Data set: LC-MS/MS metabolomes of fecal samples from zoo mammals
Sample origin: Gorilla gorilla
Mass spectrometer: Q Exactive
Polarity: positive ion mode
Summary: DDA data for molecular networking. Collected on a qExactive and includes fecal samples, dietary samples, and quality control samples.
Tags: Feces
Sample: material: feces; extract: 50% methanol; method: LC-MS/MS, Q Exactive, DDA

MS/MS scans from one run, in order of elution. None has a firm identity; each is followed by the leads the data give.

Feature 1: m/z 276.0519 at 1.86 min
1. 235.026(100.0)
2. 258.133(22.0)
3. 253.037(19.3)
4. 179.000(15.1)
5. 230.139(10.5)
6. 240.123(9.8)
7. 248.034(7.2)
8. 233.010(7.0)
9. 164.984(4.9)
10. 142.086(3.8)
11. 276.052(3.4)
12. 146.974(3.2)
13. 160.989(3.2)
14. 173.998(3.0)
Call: Reads as metal adduct ion. Estimated probability 0.54.

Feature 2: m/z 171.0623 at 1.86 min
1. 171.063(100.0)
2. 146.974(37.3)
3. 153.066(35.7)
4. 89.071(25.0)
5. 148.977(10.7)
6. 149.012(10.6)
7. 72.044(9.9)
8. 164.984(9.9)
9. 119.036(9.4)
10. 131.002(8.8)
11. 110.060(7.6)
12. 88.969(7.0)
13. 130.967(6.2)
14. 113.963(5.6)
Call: The ion is C6H12NaO4+. Another ion of the same compound would help confirm this.

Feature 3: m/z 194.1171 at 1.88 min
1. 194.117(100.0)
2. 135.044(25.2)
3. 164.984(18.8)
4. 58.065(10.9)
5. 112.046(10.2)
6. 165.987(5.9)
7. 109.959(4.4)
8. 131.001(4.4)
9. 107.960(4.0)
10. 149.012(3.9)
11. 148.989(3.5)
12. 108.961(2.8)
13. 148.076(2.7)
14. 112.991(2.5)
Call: Ion formula probably C11H16NO2+.

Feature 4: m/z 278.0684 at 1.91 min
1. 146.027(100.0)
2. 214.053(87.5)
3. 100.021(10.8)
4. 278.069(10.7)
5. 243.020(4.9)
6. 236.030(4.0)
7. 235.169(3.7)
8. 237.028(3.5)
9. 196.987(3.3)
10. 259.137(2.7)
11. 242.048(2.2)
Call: Losses from the precursor: CH2O2 + H2O to 214.053, C5H8O4 to 146.027. Candidate ion formulas, none certain: C10H16NO6S+ (66% of fragment height). The first would be C10H15NO6S as [M+H]+. Under C10H16NO6S+: fragments: 214.053 C9H12NO3S+, 146.027 C5H8NO2S+, 100.021 C4H6NS+.

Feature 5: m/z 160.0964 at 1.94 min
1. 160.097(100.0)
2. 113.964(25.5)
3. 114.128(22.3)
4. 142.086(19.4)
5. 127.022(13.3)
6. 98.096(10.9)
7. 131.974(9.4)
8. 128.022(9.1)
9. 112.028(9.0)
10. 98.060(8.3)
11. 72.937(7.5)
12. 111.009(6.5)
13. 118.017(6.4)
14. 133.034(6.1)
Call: The ion is C7H14NO3+. A better scan would help confirm this.

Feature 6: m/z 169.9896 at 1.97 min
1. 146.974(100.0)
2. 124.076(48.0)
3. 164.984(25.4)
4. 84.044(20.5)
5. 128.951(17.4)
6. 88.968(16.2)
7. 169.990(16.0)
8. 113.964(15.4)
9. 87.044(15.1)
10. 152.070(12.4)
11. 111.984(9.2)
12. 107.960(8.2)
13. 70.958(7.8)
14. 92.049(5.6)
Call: Reads as inorganic or metal-containing ion. Estimated probability 0.80.

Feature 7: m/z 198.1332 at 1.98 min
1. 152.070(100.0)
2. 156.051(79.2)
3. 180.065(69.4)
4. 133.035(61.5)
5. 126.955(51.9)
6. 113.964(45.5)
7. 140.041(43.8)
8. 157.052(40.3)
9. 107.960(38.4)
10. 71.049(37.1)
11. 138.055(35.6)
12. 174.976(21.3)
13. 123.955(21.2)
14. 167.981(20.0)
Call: The ion is C7H20NO5+. A better scan would help confirm this. Much of the strong signal is not assigned to this ion.

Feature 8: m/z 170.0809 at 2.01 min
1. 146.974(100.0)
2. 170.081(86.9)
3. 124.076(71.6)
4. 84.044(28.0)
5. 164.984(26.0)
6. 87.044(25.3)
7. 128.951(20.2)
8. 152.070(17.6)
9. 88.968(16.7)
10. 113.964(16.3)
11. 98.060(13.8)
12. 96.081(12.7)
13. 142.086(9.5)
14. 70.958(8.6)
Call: The ion is C8H12NO3+. Another ion of the same compound would help confirm this.

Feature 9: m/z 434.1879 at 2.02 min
1. 434.189(100.0) C17H32N5O4S2+ (precursor)
2. 169.097(45.1) C8H13N2O2+
3. 201.069(29.1)
4. 323.157(28.8) C12H27N4O2S2+
5. 306.130(14.3) C12H24N3O2S2+
6. 416.178(14.2) C17H30N5O3S2+ loss of H2O
7. 392.177(12.2) C15H30N5O3S2+ loss of C2H2O
8. 72.081(10.8) C4H10N+
9. 257.197(9.2) C12H25N4O2+
10. 235.057(8.3)
11. 272.141(7.9)
12. 70.065(7.7) C4H8N+
13. 374.168(7.7) C15H28N5O2S2+ loss of C2H4O2
14. 304.115(6.8) C12H22N3O2S2+
Call: C17H32N5O4S2+; most likely C17H31N5O4S2 as [M+H]+. No structure assigned. A better scan would help confirm this. Estimated probability 0.80.

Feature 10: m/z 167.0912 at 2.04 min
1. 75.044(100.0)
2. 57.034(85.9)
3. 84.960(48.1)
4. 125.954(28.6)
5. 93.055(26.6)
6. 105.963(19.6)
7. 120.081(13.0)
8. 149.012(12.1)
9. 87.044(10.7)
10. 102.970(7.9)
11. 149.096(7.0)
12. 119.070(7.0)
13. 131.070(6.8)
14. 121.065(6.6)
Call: Fragments with one fitting formula: 119.070 C5H11O3+, 93.055 C3H9O3+, 75.044 C3H7O2+.

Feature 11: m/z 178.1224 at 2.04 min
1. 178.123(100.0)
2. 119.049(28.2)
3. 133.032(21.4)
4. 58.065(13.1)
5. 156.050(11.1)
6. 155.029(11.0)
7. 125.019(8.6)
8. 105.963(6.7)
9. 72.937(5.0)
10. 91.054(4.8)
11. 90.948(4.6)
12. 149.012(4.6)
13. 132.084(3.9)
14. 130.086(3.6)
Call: Ion formula probably C11H16NO+.

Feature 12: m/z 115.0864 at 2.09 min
1. 115.087(100.0) C5H11N2O+ (precursor)
2. 58.065(21.6) C3H8N+ loss of C2H3NO
3. 87.092(14.0) C4H11N2+ loss of CO
4. 56.050(2.8) C3H6N+ loss of C2H5NO
Call: Tentatively 1,3-Dimethyl-2-imidazolidinone, CN1CCN(C)C1=O (C5H10N2O, [M+H]+). Estimated probability 0.68.
Chance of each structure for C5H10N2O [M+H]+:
  1,3-Dimethyl-2-imidazolidinone, CN1CCN(C)C1=O (0.68)
  1-methylpiperazin-2-one, CN1CCNCC1=O (0.07)
  not listed (0.25)

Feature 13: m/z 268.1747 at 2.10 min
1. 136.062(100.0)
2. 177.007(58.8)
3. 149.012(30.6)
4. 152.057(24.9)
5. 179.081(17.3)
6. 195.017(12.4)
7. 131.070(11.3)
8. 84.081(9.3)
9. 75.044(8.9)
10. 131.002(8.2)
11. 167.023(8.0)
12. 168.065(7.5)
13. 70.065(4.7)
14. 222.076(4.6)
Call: Ion formula probably C11H26NO6+. This spectrum alone may not be enough to confirm it.

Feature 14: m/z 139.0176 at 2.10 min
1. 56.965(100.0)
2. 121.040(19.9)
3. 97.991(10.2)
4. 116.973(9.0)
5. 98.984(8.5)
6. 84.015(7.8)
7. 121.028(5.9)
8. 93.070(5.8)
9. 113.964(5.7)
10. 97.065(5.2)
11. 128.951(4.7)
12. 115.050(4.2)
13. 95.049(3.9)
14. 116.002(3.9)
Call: Reads as calcium adduct ion (CaC4H7N2O+). Estimated probability 0.92.

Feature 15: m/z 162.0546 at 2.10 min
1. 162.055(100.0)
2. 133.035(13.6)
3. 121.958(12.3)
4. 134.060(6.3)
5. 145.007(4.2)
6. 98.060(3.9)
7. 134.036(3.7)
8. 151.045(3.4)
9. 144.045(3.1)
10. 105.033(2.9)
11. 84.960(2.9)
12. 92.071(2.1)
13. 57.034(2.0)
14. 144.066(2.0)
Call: Ion formula probably C9H8NO2+. This spectrum alone may not be enough to confirm it.

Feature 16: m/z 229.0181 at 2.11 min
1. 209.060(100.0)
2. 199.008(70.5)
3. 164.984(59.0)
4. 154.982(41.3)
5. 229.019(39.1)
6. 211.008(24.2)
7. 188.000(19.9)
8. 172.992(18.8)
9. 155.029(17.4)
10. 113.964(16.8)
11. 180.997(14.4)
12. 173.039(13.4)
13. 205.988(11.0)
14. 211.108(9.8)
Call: Reads as iron adduct ion (FeC5H17O4S+). A better scan would help confirm this. Estimated probability 0.87.

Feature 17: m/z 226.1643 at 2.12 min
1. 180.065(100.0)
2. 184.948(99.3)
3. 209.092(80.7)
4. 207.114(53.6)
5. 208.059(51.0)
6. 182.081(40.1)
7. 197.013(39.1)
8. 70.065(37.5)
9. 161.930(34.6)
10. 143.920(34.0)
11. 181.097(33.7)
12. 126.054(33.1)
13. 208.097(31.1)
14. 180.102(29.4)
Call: Fragments with one fitting formula: 70.065 C4H8N+. Commonly read as 70.065 (proline immonium), though other structures fit.

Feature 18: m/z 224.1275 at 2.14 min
1. 224.128(100.0) C12H18NO3+ (precursor)
2. 87.044(91.1) C4H7O2+
3. 165.055(51.0) C9H9O3+ loss of C3H9N
4. 182.950(29.2)
5. 119.016(25.4)
6. 159.969(19.1)
7. 162.055(18.6) C9H8NO2+ loss of C3H10O
8. 93.070(17.4) C7H9+
9. 121.065(17.0) C8H9O+
10. 141.958(16.3)
11. 113.964(12.8)
12. 149.012(11.0)
13. 58.065(10.9) C3H8N+
14. 88.047(10.2)
Call: Ion formula probably C12H18NO3+. Estimated probability 0.53.

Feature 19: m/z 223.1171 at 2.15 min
1. 87.044(100.0) C4H7O2+
2. 119.016(30.2)
3. 149.012(15.5)
4. 136.062(11.7)
5. 131.070(8.4) C6H11O3+ loss of C3H8O3
6. 75.044(7.8) C3H7O2+
7. 205.053(7.3)
8. 205.097(6.3)
9. 57.034(5.1) C3H5O+
10. 131.001(4.9)
11. 182.951(4.0)
12. 167.023(3.5)
13. 70.065(3.0)
14. 93.055(2.1)
Call: Ion formula probably C9H19O6+. Estimated probability 0.57.

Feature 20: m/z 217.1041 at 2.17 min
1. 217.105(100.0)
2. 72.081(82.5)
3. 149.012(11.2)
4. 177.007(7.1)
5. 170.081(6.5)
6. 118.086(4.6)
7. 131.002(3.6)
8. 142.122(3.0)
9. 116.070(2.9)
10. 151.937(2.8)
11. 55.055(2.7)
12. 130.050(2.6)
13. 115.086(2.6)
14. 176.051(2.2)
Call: Ion formula probably C8H18NaO5+. This spectrum alone may not be enough to confirm it.

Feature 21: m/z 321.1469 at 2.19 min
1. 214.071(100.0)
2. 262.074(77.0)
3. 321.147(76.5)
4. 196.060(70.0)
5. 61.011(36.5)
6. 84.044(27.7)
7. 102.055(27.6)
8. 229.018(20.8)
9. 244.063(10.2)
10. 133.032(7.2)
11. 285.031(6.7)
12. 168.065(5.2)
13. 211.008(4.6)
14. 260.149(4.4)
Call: Losses from the precursor: C3H9N to 262.074. Candidate ion formulas, none certain: C13H25N2O5S+ (72% of fragment height). The first would be C13H24N2O5S as [M+H]+. Under C13H25N2O5S+: peaks explained: 262.074 C10H16NO5S+, 260.149 C12H22NO5+, 244.063 C10H14NO4S+, 214.071 C9H12NO5+, 168.065 C8H10NO3+, 133.032 C5H9O2S+, 102.055 C4H8NO2+, 84.044 C4H6NO+, 61.011 C2H5S+.

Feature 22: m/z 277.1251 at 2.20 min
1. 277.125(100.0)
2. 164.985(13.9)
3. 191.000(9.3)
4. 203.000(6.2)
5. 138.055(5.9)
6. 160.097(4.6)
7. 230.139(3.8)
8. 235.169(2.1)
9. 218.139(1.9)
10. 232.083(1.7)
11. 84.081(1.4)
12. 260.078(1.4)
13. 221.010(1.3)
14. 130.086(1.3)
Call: Fragments with one fitting formula: 160.097 C7H14NO3+.

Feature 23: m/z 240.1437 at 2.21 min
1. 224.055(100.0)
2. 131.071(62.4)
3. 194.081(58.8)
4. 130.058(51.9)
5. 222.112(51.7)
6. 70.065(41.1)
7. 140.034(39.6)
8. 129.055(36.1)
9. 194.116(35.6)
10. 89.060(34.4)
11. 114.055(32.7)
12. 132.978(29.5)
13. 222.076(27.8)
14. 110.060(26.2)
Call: Ion formula probably C9H22NO6+. A better scan would help confirm this.

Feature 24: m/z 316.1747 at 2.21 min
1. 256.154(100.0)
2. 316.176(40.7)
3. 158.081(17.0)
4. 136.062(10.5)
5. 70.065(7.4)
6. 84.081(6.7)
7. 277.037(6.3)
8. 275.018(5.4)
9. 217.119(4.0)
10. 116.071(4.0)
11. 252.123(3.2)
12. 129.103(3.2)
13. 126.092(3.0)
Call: Losses from the precursor: C2H4O2 to 256.154. Candidate ion formulas, none certain: C15H26NO6+ (61% of fragment height). The first would be C15H25NO6 as [M+H]+. Under C15H26NO6+: assigned ions: 256.154 C13H22NO4+, 158.081 C7H12NO3+, 84.081 C5H10N+, 70.065 C4H8N+.

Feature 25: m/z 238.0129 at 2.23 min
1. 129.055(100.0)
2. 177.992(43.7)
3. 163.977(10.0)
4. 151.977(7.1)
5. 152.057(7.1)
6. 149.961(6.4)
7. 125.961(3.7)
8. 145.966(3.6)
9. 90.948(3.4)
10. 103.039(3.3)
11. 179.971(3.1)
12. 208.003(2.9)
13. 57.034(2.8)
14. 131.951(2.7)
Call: Reads as inorganic or metal-containing ion. Estimated probability 0.80.

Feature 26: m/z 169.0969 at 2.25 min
1. 169.097(100.0) C8H13N2O2+ (precursor)
2. 151.087(39.6) C8H11N2O+ loss of H2O
3. 133.076(19.2) C8H9N2+ loss of 2 H2O
4. 146.974(9.0)
5. 120.081(5.0)
6. 128.951(4.2)
7. 122.088(3.6)
8. 123.044(3.1) C7H7O2+ loss of CH6N2
9. 139.086(3.0) C7H11N2O+ loss of CH2O
10. 70.065(2.7) C4H8N+ loss of C4H5NO2
11. 140.034(2.7)
12. 164.985(2.5)
13. 146.961(2.3)
14. 109.065(2.2) C7H9O+ loss of CH4N2O
Call: C8H13N2O2+; most likely C8H12N2O2 as [M+H]+. No structure assigned. Estimated probability 0.78.
Chance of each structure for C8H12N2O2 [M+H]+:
  2-[5-(2-hydroxyethyl)pyrazin-2-yl]ethanol, OCCc1cnc(CCO)cn1 (0.23)
  2-[3-(2-hydroxyethyl)pyrazin-2-yl]ethanol, OCCc1nccnc1CCO (0.19)
  not listed (0.58)

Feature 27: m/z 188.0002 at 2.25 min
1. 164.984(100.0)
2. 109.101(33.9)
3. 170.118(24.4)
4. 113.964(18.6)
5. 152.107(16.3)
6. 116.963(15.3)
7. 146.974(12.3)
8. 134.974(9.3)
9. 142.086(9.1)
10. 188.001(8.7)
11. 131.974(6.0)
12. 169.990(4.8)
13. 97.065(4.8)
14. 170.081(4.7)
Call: Reads as iron adduct ion (FeC5H10NO3+). Estimated probability 0.74.

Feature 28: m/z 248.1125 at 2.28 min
1. 206.102(100.0) C8H16NO5+ loss of C2H2O
2. 142.086(54.5) C7H12NO2+
3. 160.097(46.1) C7H14NO3+ loss of C3H4O3
4. 85.065(17.2) C5H9O+
5. 202.108(14.7) C9H16NO4+ loss of CH2O2
6. 184.043(14.4)
7. 184.097(13.4) C9H14NO3+ loss of CH2O2 + H2O
8. 230.048(12.2)
9. 114.091(9.2) C6H12NO+
10. 202.144(8.4)
11. 230.104(7.5)
12. 201.132(5.1)
13. 248.112(5.0) C10H18NO6+ (precursor)
14. 76.039(4.7) C2H6NO2+
Call: C10H18NO6+; most likely C10H17NO6 as [M+H]+. No structure assigned. Estimated probability 0.79.

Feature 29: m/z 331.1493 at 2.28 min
1. 156.102(100.0) C8H14NO2+
2. 227.139(82.4) C11H19N2O3+
3. 266.102(76.8) C13H16NO5+ loss of CH7NO2
4. 331.150(56.6) C14H23N2O7+ (precursor)
5. 133.032(40.4)
6. 285.181(37.3)
7. 265.118(30.5) C13H17N2O4+ loss of CH6O3
8. 84.081(28.7) C5H10N+
9. 181.133(28.6) C10H17N2O+
10. 82.065(23.8) C5H8N+
11. 278.102(19.7) C14H16NO5+ loss of 2 H2O + NH3
12. 86.096(18.5) C5H12N+
13. 70.065(16.8) C4H8N+
14. 72.081(16.7) C4H10N+
Call: Ion formula probably C14H23N2O7+. Estimated probability 0.51.
